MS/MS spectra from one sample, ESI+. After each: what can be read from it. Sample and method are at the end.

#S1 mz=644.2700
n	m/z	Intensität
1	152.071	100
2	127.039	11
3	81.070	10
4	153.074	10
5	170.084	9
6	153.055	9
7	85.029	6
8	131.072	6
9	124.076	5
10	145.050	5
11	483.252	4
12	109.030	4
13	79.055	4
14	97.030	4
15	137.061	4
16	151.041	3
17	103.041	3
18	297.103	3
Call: Small ions: 153.055 C8H9O3+, 124.076 C7H10NO+, 85.029 C4H5O2+, 81.070 C6H9+. Elutes at 193 s.

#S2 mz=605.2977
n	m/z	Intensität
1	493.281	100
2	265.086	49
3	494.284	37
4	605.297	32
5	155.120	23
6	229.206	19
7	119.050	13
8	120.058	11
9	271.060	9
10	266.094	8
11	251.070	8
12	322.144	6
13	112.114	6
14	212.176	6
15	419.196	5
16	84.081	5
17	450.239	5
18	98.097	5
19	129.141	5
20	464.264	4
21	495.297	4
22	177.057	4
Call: Small ions: 98.097 C6H12N+, 84.081 C5H10N+. Elutes at 162 s.

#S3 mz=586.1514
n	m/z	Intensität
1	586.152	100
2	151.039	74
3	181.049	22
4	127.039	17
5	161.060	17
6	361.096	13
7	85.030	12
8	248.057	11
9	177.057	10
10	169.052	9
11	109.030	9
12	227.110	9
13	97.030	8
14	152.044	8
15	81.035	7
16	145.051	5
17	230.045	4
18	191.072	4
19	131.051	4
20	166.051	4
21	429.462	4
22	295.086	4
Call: Tentative composition C26H29NNaO13+. This ion alone may not settle the call. Elutes at 192 s.
Peak assignments: m/z 81.035 C5H5O+; m/z 127.039 C6H7O3+; m/z 145.051 C6H9O4+; m/z 151.039 C8H7O3+; m/z 161.060 C10H9O2+; m/z 166.051 C8H8NO3+; m/z 169.052 C11H7NO+•; m/z 177.057 C13H7N+•; m/z 181.049 C9H9O4+; m/z 230.045 C12H8NO4+; m/z 248.057 C12H10NO5+; m/z 586.152 C26H29NNaO13+ (precursor)

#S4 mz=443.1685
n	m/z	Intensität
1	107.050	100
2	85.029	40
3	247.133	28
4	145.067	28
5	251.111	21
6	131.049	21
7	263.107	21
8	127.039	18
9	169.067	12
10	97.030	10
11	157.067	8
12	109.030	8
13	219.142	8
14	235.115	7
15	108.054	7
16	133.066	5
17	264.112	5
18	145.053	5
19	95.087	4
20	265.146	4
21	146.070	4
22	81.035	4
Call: Neutral losses: C6H12O6 to 263.107. Small ions: 127.039 C6H7O3+, 107.050 C7H7O+, 85.029 C4H5O2+. Elutes at 199 s.

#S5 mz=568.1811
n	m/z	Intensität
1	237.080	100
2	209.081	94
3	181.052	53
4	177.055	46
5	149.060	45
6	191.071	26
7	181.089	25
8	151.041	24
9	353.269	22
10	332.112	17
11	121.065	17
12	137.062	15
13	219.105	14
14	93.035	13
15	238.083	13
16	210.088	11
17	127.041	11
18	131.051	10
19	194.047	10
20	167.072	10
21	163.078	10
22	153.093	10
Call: Small ions: 121.065 C8H9O+. Elutes at 180 s.

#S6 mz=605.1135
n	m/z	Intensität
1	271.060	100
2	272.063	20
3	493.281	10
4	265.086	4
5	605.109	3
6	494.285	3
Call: Likely formula C27H25O16 ([M]+, ion C27H25O16+). Elutes at 155 s.
Ranked candidates: Pelargonidin 3-O-3'',6''-O-dimalonylglucoside, O=C(O)CC(=O)OCC1OC(Oc2cc3c(O)cc(O)cc3[o+]c2-c2ccc(O)cc2)C(O)C(OC(=O)CC(=O)O)C1O as [M]+, p=0.47; Clerodendrin, O=C(O)C1OC(OC2C(Oc3cc(O)c4c(=O)cc(-c5ccc(O)cc5)oc4c3)OC(C(=O)O)C(O)C2O)C(O)C(O)C1O as [M+H-H2O]+, p=0.03; not listed, p=0.50
Peak assignments: m/z 265.086 C17H13O3+; m/z 271.060 C15H11O5+; m/z 605.109 C27H25O16+ (precursor)

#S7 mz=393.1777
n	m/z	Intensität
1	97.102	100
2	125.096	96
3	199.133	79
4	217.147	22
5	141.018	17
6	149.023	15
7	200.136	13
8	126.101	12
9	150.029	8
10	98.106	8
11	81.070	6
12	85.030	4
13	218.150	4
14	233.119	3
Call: Neutral losses: C6H8O6 to 217.147. Small ions: 97.102 C7H13+, 81.070 C6H9+. Elutes at 179 s.

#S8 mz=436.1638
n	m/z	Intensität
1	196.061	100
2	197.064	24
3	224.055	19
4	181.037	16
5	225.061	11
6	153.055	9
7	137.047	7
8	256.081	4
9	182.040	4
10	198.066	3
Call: Ranked ion formulas (unconfirmed): C18H30NO9S+ (score 0.32, explains 94%). Elutes at 147 s.

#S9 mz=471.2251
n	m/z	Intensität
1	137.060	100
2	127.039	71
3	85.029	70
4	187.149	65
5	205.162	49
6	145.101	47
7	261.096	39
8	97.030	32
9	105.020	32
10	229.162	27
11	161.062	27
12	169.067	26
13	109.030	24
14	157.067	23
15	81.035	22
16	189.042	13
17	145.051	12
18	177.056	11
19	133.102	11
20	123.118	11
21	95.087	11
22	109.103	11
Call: Small ions: 145.101 C11H13+, 133.102 C10H13+, 127.039 C6H7O3+, 85.029 C4H5O2+. Elutes at 203 s.

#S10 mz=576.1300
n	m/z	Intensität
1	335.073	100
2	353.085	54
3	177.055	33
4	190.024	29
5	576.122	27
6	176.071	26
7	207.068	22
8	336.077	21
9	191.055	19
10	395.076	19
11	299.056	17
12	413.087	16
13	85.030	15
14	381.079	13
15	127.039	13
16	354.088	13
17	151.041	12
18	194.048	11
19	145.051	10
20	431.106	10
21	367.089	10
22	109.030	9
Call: Tentative composition C24H27NNaO14+. This ion alone may not settle the call. Elutes at 175 s.
Peak assignments: m/z 127.039 C6H7O3+; m/z 176.071 C10H10NO2+; m/z 177.055 C10H9O3+; m/z 190.024 C8H7NaO4+•; m/z 191.055 C7H11O6+; m/z 207.068 C14H9NO+•; m/z 299.056 C16H11O6+; m/z 335.073 C14H16NaO8+; m/z 353.085 C14H18NaO9+; m/z 367.089 C13H19O12+; m/z 381.079 C15H18NaO10+

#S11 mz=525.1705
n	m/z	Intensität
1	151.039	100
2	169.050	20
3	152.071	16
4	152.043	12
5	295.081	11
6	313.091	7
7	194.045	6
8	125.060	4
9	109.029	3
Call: Ranked ion formulas (unconfirmed): C23H29N2O12+ (score 0.25, explains 91%). Elutes at 176 s.

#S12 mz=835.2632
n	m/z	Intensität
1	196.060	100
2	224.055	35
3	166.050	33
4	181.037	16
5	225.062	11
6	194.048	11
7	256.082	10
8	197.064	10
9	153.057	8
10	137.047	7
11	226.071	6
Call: Tentative composition C34H47N2O22+. This ion alone may not settle the call. Elutes at 148 s.
Peak assignments: m/z 166.050 C8H8NO3+; m/z 181.037 C8H7NO4+•; m/z 196.060 C9H10NO4+; m/z 224.055 C10H10NO5+; m/z 225.062 C7H13O8+; m/z 226.071 C10H12NO5+; m/z 256.082 C11H14NO6+

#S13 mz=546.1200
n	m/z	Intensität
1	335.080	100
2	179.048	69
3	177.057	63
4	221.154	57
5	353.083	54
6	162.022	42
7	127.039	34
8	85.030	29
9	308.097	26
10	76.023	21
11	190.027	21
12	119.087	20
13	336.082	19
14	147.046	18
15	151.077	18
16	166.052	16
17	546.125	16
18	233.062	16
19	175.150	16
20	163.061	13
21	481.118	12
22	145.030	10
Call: Tentative composition C23H25NNaO13+. This ion alone may not settle the call. Elutes at 181 s.

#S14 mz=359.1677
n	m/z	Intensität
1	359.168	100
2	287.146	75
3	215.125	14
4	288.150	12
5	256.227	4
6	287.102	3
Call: Likely formula C15H28O8 ([M+Na]+, ion C15H28NaO8+). This ion alone may not settle the call. Elutes at 176 s.
Peak assignments: m/z 215.125 C9H20NaO4+; m/z 287.146 C12H24NaO6+ loss of C3H4O2; m/z 359.168 C15H28NaO8+ (precursor)

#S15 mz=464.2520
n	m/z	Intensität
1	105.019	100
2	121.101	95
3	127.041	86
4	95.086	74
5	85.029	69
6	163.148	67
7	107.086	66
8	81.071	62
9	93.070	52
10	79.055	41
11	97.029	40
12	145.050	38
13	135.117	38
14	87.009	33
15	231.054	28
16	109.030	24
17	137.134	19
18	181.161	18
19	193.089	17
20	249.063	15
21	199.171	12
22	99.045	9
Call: Small ions: 163.148 C12H19+, 135.117 C10H15+, 121.101 C9H13+, 107.086 C8H11+, 105.019 C3H5O4+, 97.029 C5H5O2+, 95.086 C7H11+, 93.070 C7H9+, 85.029 C4H5O2+, 81.071 C6H9+, 79.055 C6H7+. Elutes at 197 s.

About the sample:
Species: Zea mays
Acquired on: Q-Exactive
Run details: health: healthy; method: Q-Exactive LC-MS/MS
Study: 3D-Maize I
MassIVE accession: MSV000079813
